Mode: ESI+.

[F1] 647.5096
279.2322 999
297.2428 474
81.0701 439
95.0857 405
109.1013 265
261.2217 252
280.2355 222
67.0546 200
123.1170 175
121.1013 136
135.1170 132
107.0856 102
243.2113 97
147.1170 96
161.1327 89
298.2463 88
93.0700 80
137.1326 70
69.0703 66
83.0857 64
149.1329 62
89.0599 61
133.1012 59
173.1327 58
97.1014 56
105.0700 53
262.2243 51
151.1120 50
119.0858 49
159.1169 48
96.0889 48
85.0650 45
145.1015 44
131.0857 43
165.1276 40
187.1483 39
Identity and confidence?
Ion formula probably C36H71O9+. This ion alone may not settle the call. Retention 284 s.
Annotated peaks: 67.0546 = C5H7+; 69.0703 = C5H9+; 81.0701 = C6H9+; 83.0857 = C6H11+; 85.0650 = C5H9O+; 93.0700 = C7H9+; 95.0857 = C7H11+; 97.1014 = C7H13+; 105.0700 = C8H9+; 107.0856 = C8H11+; 109.1013 = C8H13+; 119.0858 = C9H11+; 123.1170 = C9H15+; 131.0857 = C10H11+; 133.1012 = C10H13+; 135.1170 = C10H15+; 137.1326 = C10H17+; 145.1015 = C11H13+; 147.1170 = C11H15+; 149.1329 = C11H17+; 151.1120 = C10H15O+; 159.1169 = C12H15+; 161.1327 = C12H17+; 165.1276 = C11H17O+; 173.1327 = C13H17+; 243.2113 = C18H27+; 261.2217 = C18H29O+; 279.2322 = C18H31O2+; 297.2428 = C18H33O3+

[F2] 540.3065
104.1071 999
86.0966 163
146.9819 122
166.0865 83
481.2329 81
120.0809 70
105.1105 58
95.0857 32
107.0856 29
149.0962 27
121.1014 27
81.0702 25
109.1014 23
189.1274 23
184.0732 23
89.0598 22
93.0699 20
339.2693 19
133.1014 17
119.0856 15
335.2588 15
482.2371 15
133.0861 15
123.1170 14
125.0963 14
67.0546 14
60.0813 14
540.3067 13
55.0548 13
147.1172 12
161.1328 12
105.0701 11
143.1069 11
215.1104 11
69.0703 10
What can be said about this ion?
Likely formula C26H48NO7P ([M+Na]+, ion C26H48NNaO7P+). Retention 281 s.
Annotated peaks: 86.0966 = C5H12N+; 104.1071 = C5H14NO+; 120.0809 = C8H10N+; 146.9819 = C2H5NaO4P+; 166.0865 = C9H12NO2+; 481.2329 = C23H39NaO7P+ (loss of C3H9N); 540.3067 = C26H48NNaO7P+ (precursor)

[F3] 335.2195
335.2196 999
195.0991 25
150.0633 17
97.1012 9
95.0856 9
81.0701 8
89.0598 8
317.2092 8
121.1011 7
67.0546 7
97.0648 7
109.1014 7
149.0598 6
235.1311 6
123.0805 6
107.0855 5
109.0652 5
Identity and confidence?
Ion formula probably C18H32NaO4+. Retention 280 s.
Ranked candidates for C18H32O4 [M+Na]+: 9-hydroxy-9-[(1E,3Z)-nona-1,3-dienoxy]nonanoic acid, CCCCCC=CC=COC(O)CCCCCCCC(=O)O, p=0.11; none of these, p=0.89
Annotated peaks: 67.0546 = C5H7+; 81.0701 = C6H9+; 95.0856 = C7H11+; 97.0648 = C6H9O+; 97.1012 = C7H13+; 107.0855 = C8H11+; 109.0652 = C7H9O+; 109.1014 = C8H13+; 123.0805 = C8H11O+; 149.0598 = C9H9O2+; 195.0991 = C9H16NaO3+; 235.1311 = C12H20NaO3+; 317.2092 = C18H30NaO3+ (loss of H2O); 335.2196 = C18H32NaO4+ (precursor)

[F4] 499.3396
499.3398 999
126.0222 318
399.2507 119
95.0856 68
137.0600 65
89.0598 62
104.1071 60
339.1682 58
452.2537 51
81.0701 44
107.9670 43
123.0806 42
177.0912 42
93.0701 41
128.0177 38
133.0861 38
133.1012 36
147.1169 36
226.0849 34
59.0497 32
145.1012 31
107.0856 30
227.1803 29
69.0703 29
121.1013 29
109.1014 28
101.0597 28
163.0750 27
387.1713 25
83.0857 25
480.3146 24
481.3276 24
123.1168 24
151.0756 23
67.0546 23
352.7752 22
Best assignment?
Likely formula C29H48O5 ([M+Na]+, ion C29H48NaO5+). This scan alone may not settle the call. Retention 284 s.
Ranked candidates for C29H48O5 [M+Na]+: CC1=C(C)C(=O)C(CCC(C)(O)CCCC(C)CCCC(C)CCCC(C)C(=O)O)=C(C)C1=O, p=0.12; Cc1c(C)c2c(c(C)c1O)CCC(C)(CCCC(C)CCCC(C)(O)CCCC(C)C(=O)O)O2 (in silico), p=0.07; none of these, p=0.81
Annotated peaks: 59.0497 = C3H7O+; 67.0546 = C5H7+; 69.0703 = C5H9+; 81.0701 = C6H9+; 83.0857 = C6H11+; 93.0701 = C7H9+; 95.0856 = C7H11+; 101.0597 = C5H9O2+; 107.0856 = C8H11+; 109.1014 = C8H13+; 123.0806 = C8H11O+; 123.1168 = C9H15+; 133.1012 = C10H13+; 137.0600 = C8H9O2+; 145.1012 = C11H13+; 147.1169 = C11H15+; 151.0756 = C9H11O2+; 163.0750 = C10H11O2+; 177.0912 = C11H13O2+; 227.1803 = C17H23+; 399.2507 = C23H36NaO4+; 499.3398 = C29H48NaO5+ (precursor)

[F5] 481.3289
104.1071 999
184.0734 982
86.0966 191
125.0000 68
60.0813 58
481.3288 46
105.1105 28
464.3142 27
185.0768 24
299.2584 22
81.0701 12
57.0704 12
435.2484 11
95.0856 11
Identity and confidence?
Fragments with one fitting formula: 104.1071 C5H14NO+, 86.0966 C5H12N+, 60.0813 C3H10N+. Possible markers: 104.1071 (choline). Retention 289 s.

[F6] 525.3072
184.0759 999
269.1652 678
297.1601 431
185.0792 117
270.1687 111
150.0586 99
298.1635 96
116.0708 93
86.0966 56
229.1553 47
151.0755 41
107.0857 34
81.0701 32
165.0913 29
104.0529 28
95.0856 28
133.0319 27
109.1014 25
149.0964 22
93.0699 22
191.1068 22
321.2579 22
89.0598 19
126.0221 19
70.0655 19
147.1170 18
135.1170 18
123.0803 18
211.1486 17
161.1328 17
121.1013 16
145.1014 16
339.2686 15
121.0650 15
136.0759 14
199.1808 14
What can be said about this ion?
Fragments with one fitting formula: 116.0708 C5H10NO2+, 86.0966 C5H12N+. Retention 282 s.

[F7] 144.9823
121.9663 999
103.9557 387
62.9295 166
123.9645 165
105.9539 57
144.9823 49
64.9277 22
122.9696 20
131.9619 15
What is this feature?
Likely inorganic or metal-containing ion. Retention 284 s.

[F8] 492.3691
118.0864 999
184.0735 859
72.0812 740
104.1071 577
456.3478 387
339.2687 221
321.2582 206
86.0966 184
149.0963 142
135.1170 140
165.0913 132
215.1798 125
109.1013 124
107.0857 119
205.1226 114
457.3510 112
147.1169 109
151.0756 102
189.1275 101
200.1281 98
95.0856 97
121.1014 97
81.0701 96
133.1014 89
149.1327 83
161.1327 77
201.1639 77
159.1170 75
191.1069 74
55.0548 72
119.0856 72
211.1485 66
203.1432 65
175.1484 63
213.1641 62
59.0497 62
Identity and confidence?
Mass differences fit 2 H2O to 456.3478. Fragments with one fitting formula: 165.0913 C10H13O2+, 161.1327 C12H17+, 159.1170 C12H15+, 151.0756 C9H11O2+, 149.1327 C11H17+, 149.0963 C10H13O+, 147.1169 C11H15+, 135.1170 C10H15+, 133.1014 C10H13+, 119.0856 C9H11+, 118.0864 C5H12NO2+, 109.1013 C8H13+, 107.0857 C8H11+, 104.1071 C5H14NO+, 95.0856 C7H11+, 86.0966 C5H12N+, 81.0701 C6H9+, 72.0812 C4H10N+, 59.0497 C3H7O+. Possible markers: 104.1071 (choline). Retention 283 s.

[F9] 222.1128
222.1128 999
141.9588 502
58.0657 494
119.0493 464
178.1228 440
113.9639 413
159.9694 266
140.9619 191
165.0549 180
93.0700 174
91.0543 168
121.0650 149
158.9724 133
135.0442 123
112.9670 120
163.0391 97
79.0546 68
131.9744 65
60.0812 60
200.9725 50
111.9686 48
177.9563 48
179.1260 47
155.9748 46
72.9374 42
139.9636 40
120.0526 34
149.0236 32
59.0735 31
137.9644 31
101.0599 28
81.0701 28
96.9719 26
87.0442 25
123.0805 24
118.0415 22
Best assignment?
Ion formula probably C12H16NO3+. Retention 283 s.
Annotated peaks: 58.0657 = C3H8N+; 60.0812 = C3H10N+; 79.0546 = C6H7+; 81.0701 = C6H9+; 87.0442 = C4H7O2+; 91.0543 = C7H7+; 93.0700 = C7H9+; 101.0599 = C5H9O2+; 119.0493 = C8H7O+; 121.0650 = C8H9O+; 123.0805 = C8H11O+ (loss of C4H5NO2); 135.0442 = C8H7O2+ (loss of C4H9NO); 149.0236 = C8H5O3+ (loss of C4H11N); 163.0391 = C9H7O3+ (loss of C3H9N); 165.0549 = C9H9O3+ (loss of C3H7N); 178.1228 = C11H16NO+ (loss of CO2); 222.1128 = C12H16NO3+ (precursor)

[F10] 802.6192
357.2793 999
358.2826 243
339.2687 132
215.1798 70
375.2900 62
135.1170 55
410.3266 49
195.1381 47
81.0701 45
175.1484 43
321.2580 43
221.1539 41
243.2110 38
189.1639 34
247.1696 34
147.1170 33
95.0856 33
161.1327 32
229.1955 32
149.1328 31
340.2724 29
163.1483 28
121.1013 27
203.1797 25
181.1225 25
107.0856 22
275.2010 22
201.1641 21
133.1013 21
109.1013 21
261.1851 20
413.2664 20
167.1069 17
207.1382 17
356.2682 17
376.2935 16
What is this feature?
[2M+NH4]+ of C24H40O4; a weak lead is ChenoDeoxyCholic acid, CC(CCC(=O)O)C1CCC2C3C(O)CC4CC(O)CCC4(C)C3CCC12C or something close to it. This ion alone may not settle the call. Retention 288 s.
Annotated peaks: 81.0701 = C6H9+; 135.1170 = C10H15+; 175.1484 = C13H19+; 195.1381 = C12H19O2+; 215.1798 = C16H23+; 221.1539 = C14H21O2+; 321.2580 = C24H33+; 339.2687 = C24H35O+; 357.2793 = C24H37O2+; 375.2900 = C24H39O3+; 410.3266 = C24H44NO4+

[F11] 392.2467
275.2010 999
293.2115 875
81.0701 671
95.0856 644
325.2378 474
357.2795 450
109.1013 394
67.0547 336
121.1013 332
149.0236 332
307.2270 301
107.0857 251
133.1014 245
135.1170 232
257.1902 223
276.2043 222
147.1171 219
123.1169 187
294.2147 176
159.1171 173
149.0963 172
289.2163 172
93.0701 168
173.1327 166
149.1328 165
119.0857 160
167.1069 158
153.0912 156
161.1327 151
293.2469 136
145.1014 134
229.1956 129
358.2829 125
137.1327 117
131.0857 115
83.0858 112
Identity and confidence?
Likely formula C19H34O5S ([M+NH4]+, ion C19H38NO5S+). This scan alone may not settle the call. Retention 286 s.
Annotated peaks: 67.0547 = C5H7+; 81.0701 = C6H9+; 83.0858 = C6H11+; 93.0701 = C7H9+; 95.0856 = C7H11+; 107.0857 = C8H11+; 109.1013 = C8H13+; 119.0857 = C9H11+; 123.1169 = C9H15+; 131.0857 = C10H11+; 133.1014 = C10H13+; 135.1170 = C10H15+; 137.1327 = C10H17+; 145.1014 = C11H13+; 147.1171 = C11H15+; 149.0236 = C8H5O3+; 149.0963 = C10H13O+; 149.1328 = C11H17+; 153.0912 = C9H13O2+; 159.1171 = C12H15+; 161.1327 = C12H17+; 167.1069 = C10H15O2+; 173.1327 = C13H17+; 229.1956 = C17H25+; 257.1902 = C18H25O+; 275.2010 = C18H27O2+; 289.2163 = C19H29O2+; 293.2115 = C18H29O3+ (loss of CH9NO2S); 307.2270 = C19H31O3+ (loss of H7NO2S); 325.2378 = C19H33O4+ (loss of H5NOS)

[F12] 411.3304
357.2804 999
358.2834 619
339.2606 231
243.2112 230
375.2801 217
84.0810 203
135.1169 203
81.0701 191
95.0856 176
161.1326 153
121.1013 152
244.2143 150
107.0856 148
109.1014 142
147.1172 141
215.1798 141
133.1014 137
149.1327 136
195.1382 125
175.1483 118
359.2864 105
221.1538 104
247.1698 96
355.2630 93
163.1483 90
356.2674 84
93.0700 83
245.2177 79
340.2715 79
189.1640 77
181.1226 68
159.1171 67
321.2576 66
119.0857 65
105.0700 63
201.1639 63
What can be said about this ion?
Ion formula C24H44NO4+; adduct and structure open. The selected precursor is its M+1 isotope peak. Retention 288 s.

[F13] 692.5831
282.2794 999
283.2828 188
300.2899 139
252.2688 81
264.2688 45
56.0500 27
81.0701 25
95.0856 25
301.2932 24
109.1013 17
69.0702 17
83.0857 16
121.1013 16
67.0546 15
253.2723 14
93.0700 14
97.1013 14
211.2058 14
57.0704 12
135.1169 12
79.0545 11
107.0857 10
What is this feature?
Ion formula probably C42H78NO6+. This scan alone may not settle the call. Retention 286 s.
Annotated peaks: 252.2688 = C17H34N+; 264.2688 = C18H34N+; 282.2794 = C18H36NO+; 300.2899 = C18H38NO2+

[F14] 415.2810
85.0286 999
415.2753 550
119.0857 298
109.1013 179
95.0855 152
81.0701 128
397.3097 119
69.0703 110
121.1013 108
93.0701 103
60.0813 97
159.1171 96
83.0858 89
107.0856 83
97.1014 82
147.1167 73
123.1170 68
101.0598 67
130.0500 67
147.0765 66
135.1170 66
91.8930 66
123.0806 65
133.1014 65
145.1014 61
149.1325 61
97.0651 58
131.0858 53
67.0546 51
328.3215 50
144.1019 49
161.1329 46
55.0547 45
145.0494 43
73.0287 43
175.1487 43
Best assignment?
Ion formula probably C24H40NaO4+. This ion alone may not settle the call. Retention 289 s.
Annotated peaks: 55.0547 = C4H7+; 67.0546 = C5H7+; 69.0703 = C5H9+; 73.0287 = C3H5O2+; 81.0701 = C6H9+; 83.0858 = C6H11+; 85.0286 = C4H5O2+; 93.0701 = C7H9+; 95.0855 = C7H11+; 97.0651 = C6H9O+; 97.1014 = C7H13+; 101.0598 = C5H9O2+; 107.0856 = C8H11+; 109.1013 = C8H13+; 119.0857 = C9H11+; 123.0806 = C8H11O+; 123.1170 = C9H15+; 131.0858 = C10H11+; 133.1014 = C10H13+; 135.1170 = C10H15+; 145.0494 = C6H9O4+; 145.1014 = C11H13+; 147.1167 = C11H15+; 149.1325 = C11H17+; 159.1171 = C12H15+; 161.1329 = C12H17+; 175.1487 = C13H19+

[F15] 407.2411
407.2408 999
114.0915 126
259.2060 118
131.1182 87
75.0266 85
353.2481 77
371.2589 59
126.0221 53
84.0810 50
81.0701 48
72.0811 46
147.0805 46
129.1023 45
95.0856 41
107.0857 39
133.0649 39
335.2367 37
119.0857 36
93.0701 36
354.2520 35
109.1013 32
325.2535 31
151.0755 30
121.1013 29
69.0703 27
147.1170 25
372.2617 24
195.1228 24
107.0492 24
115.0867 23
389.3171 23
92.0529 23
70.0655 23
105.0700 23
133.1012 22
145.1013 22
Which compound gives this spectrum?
Fragments with one fitting formula: 151.0755 C9H11O2+, 147.1170 C11H15+, 145.1013 C11H13+, 133.1012 C10H13+, 131.1182 C6H15N2O+, 129.1023 C6H13N2O+, 119.0857 C9H11+, 115.0867 C5H11N2O+, 114.0915 C6H12NO+, 109.1013 C8H13+, 107.0857 C8H11+, 107.0492 C7H7O+, 105.0700 C8H9+, 95.0856 C7H11+, 93.0701 C7H9+, 84.0810 C5H10N+, 81.0701 C6H9+, 72.0811 C4H10N+, 70.0655 C4H8N+, 69.0703 C5H9+. Possible markers: 84.0810 (lysine or pipecolate immonium), 70.0655 (proline immonium). Retention 281 s.

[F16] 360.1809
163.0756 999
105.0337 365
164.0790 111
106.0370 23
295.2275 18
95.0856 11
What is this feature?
Tentatively Di(propylene glycol) dibenzoate, CC(COCC(C)OC(=O)c1ccccc1)OC(=O)c1ccccc1 (C20H22O5, [M+NH4]+). Retention 282 s.
Ranked candidates for C20H22O5 [M+NH4]+: Di(propylene glycol) dibenzoate, CC(COCC(C)OC(=O)c1ccccc1)OC(=O)c1ccccc1, p=0.63; 2-(2-benzoyloxypropoxy)propyl benzoate, CC(COC(=O)c1ccccc1)OCC(C)OC(=O)c1ccccc1, p=0.14; 2-(1-benzoyloxypropan-2-yloxy)propyl benzoate, CC(COC(=O)c1ccccc1)OC(C)COC(=O)c1ccccc1, p=0.06; 3-(3-benzoyloxypropoxy)propyl benzoate, O=C(OCCCOCCCOC(=O)c1ccccc1)c1ccccc1, p=0.04; none of these, p=0.13
Annotated peaks: 105.0337 = C7H5O+; 163.0756 = C10H11O2+

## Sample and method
Source: Mus musculus
Instrument: Q Exactive
Preparation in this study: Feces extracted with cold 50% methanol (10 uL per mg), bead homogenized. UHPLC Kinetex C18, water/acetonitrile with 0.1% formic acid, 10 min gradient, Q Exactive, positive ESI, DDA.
Method: C18 positive mode DDA Q Exactive
Material: feces
Dataset: Maternal Infant Mouse Antibiotics
Tags: antibiotics, milk
